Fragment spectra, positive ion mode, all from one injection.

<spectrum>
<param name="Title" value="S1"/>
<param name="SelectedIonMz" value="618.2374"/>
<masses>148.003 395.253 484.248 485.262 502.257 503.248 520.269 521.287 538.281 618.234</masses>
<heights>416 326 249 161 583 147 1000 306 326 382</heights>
<ion>"" "" "" "" "" "" "C26H43NNaO6S+ (H2O4S lost)" "" "C26H45NNaO7S+ (SO3 lost)" "C26H45NNaO10S2+ precursor"</ion>
</spectrum>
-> C26H45NNaO10S2+; most likely C26H45NO10S2 as [M+Na]+. No structure assigned. Class: Steroids and steroid derivatives. A better scan would help confirm this. Eluted at 4.3 min.
Possible structures for C26H45NO10S2 [M+Na]+ (probability): 3-Sulfocholyltaurine, CC(CCC(=O)NCCS(=O)(=O)O)C1CCC2C3C(O)CC4CC(OS(=O)(=O)O)CCC4(C)C3CC(O)C12C 0.10; not listed 0.90

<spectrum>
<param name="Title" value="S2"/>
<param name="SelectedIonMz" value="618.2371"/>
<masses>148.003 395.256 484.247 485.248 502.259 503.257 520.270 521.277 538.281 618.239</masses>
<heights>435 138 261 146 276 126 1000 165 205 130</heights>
<ion>"" "" "" "" "" "" "C26H43NNaO6S+ (H2O4S lost)" "C25H45O9S+ (CNNaOS lost)" "C26H45NNaO7S+ (SO3 lost)" "C26H45NNaO10S2+ precursor"</ion>
</spectrum>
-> [M+Na]+ of C26H45NO10S2; a weak lead is 3-Sulfocholyltaurine, CC(CCC(=O)NCCS(=O)(=O)O)C1CCC2C3C(O)CC4CC(OS(=O)(=O)O)CCC4(C)C3CC(O)C12C or something close to it. Eluted at 4.4 min.
Possible structures for C26H45NO10S2 [M+Na]+ (probability): 3-Sulfocholyltaurine, CC(CCC(=O)NCCS(=O)(=O)O)C1CCC2C3C(O)CC4CC(OS(=O)(=O)O)CCC4(C)C3CC(O)C12C 0.18; CC(CCC(=O)NCCS(=O)(=O)O)C1CCC2C3C(OS(=O)(=O)O)CC4CC(O)CCC4(C)C3CC(O)C12C 0.06; CC(CCC(=O)NCCS(=O)(=O)O)C1CCC2C3C(O)CC4CC(O)CCC4(C)C3CC(OS(=O)(=O)O)C12C (in silico) 0.03; not listed 0.73

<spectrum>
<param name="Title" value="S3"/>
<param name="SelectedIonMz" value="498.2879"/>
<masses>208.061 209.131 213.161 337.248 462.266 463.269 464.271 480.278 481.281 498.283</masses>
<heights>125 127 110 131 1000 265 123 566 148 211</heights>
<ion>"C7H14NO4S+" "C16H17+" "C16H21+" "C24H33O+" "C26H40NO4S+ (2 H2O lost)" "" "" "C26H42NO5S+ (H2O lost)" "" "C26H44NO6S+ precursor"</ion>
</spectrum>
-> [M+H-H2O]+ of C26H45NO7S; probably Taurocholic acid, CC(CCC(=O)NCCS(=O)(=O)O)C1CCC2C3C(O)CC4CC(O)CCC4(C)C3CC(O)C12C or a near isomer. Class: Steroids and steroid derivatives. Eluted at 4.4 min.
Possible structures (probability): Taurocholic acid, CC(CCC(=O)NCCS(=O)(=O)O)C1CCC2C3C(O)CC4CC(O)CCC4(C)C3CC(O)C12C as [M+H-H2O]+ 0.27; CC(CCC(=O)NCCS(=O)(=O)O)C1CCC2C3=CCC4CC(O)CCC4(C)C3CC(O)C21C as [M+H]+ (in silico) 0.04; not listed 0.69

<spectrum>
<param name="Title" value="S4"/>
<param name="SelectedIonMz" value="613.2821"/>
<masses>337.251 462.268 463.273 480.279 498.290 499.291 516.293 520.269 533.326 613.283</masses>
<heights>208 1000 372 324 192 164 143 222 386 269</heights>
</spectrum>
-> Losses from the precursor: SO3 to 533.326. Eluted at 4.4 min.

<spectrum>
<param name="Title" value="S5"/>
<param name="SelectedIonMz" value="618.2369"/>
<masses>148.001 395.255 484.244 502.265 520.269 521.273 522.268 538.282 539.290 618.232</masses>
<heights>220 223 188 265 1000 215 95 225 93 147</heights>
<ion>"" "" "" "" "C26H43NNaO6S+ (H2O4S lost)" "" "" "C26H45NNaO7S+ (SO3 lost)" "" "C26H45NNaO10S2+ precursor"</ion>
</spectrum>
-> [M+Na]+ of C26H45NO10S2; a weak lead is 3-Sulfocholyltaurine, CC(CCC(=O)NCCS(=O)(=O)O)C1CCC2C3C(O)CC4CC(OS(=O)(=O)O)CCC4(C)C3CC(O)C12C or something close to it. Class: Steroids and steroid derivatives. Eluted at 4.4 min.
Possible structures for C26H45NO10S2 [M+Na]+ (probability): 3-Sulfocholyltaurine, CC(CCC(=O)NCCS(=O)(=O)O)C1CCC2C3C(O)CC4CC(OS(=O)(=O)O)CCC4(C)C3CC(O)C12C 0.18; CC(CCC(=O)NCCS(=O)(=O)O)C1CCC2C3C(OS(=O)(=O)O)CC4CC(O)CCC4(C)C3CC(O)C12C 0.06; CC(CCC(=O)NCCS(=O)(=O)O)C1CCC2C3C(O)CC4CC(O)CCC4(C)C3CC(OS(=O)(=O)O)C12C (in silico) 0.03; not listed 0.73

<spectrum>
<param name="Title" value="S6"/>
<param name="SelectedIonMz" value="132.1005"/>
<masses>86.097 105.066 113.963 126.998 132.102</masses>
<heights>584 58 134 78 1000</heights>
<ion>"C5H12N+ (CH2O2 lost)" "" "" "" "C6H14NO2+ precursor"</ion>
</spectrum>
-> C6H14NO2+; most likely C6H13NO2 as [M+H]+. No structure assigned. Class: Carboxylic acids and derivatives. Eluted at 4.4 min.
Possible structures for C6H13NO2 [M+H]+ (probability): Isoleucine, CCC(C)C(N)C(=O)O 0.30; Leucine, CC(C)CC(N)C(=O)O 0.05; not listed 0.65

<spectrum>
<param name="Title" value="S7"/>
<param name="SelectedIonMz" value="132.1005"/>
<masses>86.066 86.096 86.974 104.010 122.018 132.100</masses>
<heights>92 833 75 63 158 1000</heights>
<ion>"" "C5H12N+ (CH2O2 lost)" "" "" "" "C6H14NO2+ precursor"</ion>
</spectrum>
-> C6H14NO2+; most likely C6H13NO2 as [M+H]+. No structure assigned. A better scan would help confirm this. Eluted at 4.4 min.
Possible structures for C6H13NO2 [M+H]+ (probability): Isoleucine, CCC(C)C(N)C(=O)O 0.23; Leucine, CC(C)CC(N)C(=O)O 0.04; not listed 0.73

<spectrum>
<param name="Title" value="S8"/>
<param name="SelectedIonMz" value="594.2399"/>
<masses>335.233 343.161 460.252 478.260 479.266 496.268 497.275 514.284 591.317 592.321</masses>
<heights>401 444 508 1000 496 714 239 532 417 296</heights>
<ion>"C24H31O+" "" "" "" "C23H43O8S+" "C26H42NO6S+ (H2O4S lost)" "" "C26H44NO7S+ (SO3 lost)" "" ""</ion>
</spectrum>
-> Tentative composition C26H44NO10S2+. Eluted at 4.2 min.
Possible structures for C26H43NO10S2 [M+H]+ (probability): Taurocholenate sulfate, CC(C=CC(=O)NCCS(=O)(=O)O)C1CCC2C3C(O)CC4CC(OS(=O)(=O)O)CCC4(C)C3CC(O)C12C 0.14; CC(CCC(=O)NCCS(=O)(=O)O)C1CCC2C3C(O)C=C4CC(OS(=O)(=O)O)CCC4(C)C3CC(O)C12C 0.12; not listed 0.74

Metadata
Organism: Mus musculus
Acquired on: maXis
Run details: material: feces; treatment: normal chow diet; genotype: wild type; method: reverse phase C18, ESI positive, maXis Impact HD; time: 6 months; extract: ethanol-water (9:1); antibiotics: none; strain: C57Bl/6
Study: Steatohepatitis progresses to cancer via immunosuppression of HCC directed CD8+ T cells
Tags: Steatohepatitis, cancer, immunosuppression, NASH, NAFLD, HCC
